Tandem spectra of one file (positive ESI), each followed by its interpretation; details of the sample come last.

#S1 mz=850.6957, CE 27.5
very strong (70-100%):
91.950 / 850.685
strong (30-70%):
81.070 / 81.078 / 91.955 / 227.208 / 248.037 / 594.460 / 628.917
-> Tentative composition C53H94NaO6+. The selected precursor is its M+1 isotope peak. Elutes at 20.2 min.

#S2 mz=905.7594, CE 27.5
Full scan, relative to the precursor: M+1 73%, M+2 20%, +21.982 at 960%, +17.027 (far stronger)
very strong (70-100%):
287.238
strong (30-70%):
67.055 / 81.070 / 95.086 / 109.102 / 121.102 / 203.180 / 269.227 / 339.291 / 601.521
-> Tentative composition C59H101O6+. Elutes at 20.2 min.
Annotated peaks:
601.521: C39H69O4+
339.291: C21H39O3+
287.238: C20H31O+
269.227: C20H29+
203.180: C15H23+
121.102: C9H13+
109.102: C8H13+
95.086: C7H11+
81.070: C6H9+
67.055: C5H7+

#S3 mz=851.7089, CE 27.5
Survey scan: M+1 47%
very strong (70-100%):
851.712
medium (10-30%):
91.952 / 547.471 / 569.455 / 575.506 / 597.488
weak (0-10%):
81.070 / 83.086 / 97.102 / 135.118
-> Ion C53H96NaO6+, likely [M+Na]+ of C53H96O6; structure open. Class: Glycerolipids. Elutes at 20.2 min.
Annotated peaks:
851.712: C53H96NaO6+ precursor
135.118: C10H15+
97.102: C7H13+
83.086: C6H11+
81.070: C6H9+

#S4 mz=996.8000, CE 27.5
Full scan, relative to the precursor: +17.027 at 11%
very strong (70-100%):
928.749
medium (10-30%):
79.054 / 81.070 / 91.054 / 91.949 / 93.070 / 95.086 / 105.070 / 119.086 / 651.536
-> Tentative composition C65H106NO6+. Elutes at 20.2 min.
Annotated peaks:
928.749: C60H98NO6+ loss of C5H8
651.536: C43H71O4+
119.086: C9H11+
105.070: C8H9+
95.086: C7H11+
93.070: C7H9+
91.054: C7H7+
81.070: C6H9+
79.054: C6H7+

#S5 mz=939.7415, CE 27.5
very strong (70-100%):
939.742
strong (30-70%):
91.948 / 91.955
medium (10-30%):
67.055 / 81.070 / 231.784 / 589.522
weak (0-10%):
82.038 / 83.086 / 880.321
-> Tentative composition C60H100NaO6+. This ion alone may not settle the call. The spectrum may be mixed. Elutes at 20.2 min.

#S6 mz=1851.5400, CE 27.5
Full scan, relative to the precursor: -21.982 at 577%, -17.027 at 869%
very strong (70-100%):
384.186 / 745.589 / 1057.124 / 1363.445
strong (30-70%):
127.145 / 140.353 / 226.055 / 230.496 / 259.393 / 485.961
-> Tentative composition C120H204NO12+. This ion alone may not settle the call. Much of the strong signal is not assigned to this ion. Elutes at 20.3 min.

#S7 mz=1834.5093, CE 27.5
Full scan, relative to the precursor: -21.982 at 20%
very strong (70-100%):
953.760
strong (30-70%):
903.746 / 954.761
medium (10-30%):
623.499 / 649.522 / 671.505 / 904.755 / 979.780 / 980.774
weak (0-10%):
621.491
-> Tentative composition C120H201O12+. This ion alone may not settle the call. Much of the strong signal is not assigned to this ion. Elutes at 20.4 min.

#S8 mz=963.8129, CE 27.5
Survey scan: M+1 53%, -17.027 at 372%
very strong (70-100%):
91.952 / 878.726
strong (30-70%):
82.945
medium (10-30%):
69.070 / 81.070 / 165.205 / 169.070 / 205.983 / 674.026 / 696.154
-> Tentative composition C62H108NO6+. The selected precursor is its M+1 isotope peak. Elutes at 20.4 min.

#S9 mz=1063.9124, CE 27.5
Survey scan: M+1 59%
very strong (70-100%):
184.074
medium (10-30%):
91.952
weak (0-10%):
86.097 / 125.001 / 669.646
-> Probably PC O-56:5, C64H120NO7P, as [M+NH4]+. Elutes at 20.5 min.
Annotated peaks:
184.074: C5H15NO4P+
86.097: C5H12N+

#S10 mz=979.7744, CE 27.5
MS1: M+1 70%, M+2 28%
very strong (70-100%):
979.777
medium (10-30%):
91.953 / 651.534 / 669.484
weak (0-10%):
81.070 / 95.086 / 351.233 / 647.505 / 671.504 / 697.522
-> Tentative composition C63H104NaO6+. This scan alone may not settle the call. Elutes at 20.5 min.
Annotated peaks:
979.777: C63H104NaO6+ precursor
669.484: C43H66NaO4+
95.086: C7H11+
81.070: C6H9+

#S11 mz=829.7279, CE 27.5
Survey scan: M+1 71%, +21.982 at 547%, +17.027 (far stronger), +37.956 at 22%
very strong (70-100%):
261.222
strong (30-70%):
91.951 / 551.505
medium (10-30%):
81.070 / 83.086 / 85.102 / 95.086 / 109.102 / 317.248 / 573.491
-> Tentative composition C53H97O6+. Elutes at 20.5 min.
Annotated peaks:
573.491: C37H65O4+
551.505: C35H67O4+
317.248: C21H33O2+
261.222: C18H29O+
109.102: C8H13+
95.086: C7H11+
85.102: C6H13+
83.086: C6H11+
81.070: C6H9+

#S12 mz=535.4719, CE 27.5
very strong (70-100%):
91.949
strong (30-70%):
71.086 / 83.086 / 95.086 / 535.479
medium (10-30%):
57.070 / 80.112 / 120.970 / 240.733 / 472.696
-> The ion is C34H63O4+. This scan alone may not settle the call. Much of the strong signal is not assigned to this ion. Elutes at 20.5 min.

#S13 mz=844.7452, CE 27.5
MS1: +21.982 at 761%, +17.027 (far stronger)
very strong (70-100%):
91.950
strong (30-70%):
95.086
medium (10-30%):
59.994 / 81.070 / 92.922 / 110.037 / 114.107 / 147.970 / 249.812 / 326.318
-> Tentative composition C53H98NO6+. This scan alone may not settle the call. Much of the strong signal is not assigned to this ion. Elutes at 20.5 min.

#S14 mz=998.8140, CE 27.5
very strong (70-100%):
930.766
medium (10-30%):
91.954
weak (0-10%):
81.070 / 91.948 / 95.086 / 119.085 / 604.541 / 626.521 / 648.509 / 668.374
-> Tentative composition C65H108NO6+. The spectrum may be mixed. Elutes at 20.6 min.
Annotated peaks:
930.766: C61H102O6+•
119.085: C9H11+
95.086: C7H11+
81.070: C6H9+

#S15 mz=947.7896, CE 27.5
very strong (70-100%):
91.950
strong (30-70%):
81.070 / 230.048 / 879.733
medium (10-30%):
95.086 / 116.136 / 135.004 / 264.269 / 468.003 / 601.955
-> The ion is C61H104NO6+. The selected precursor is its M+1 isotope peak. The spectrum may be mixed. Elutes at 20.6 min.

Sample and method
Organism or sample type: Mus musculus
Mass spectrometer: Thermo Q Exactive Orbitrap
Material: blood plasma
Medium: control diet
Treatment: dimethyl fumarate
Sample metadata: diet: ctrl; chromatography: Reversed phase; Thermo Acclaim C30 (150 x 2.1mm,3um); sample source: Plasma
Project: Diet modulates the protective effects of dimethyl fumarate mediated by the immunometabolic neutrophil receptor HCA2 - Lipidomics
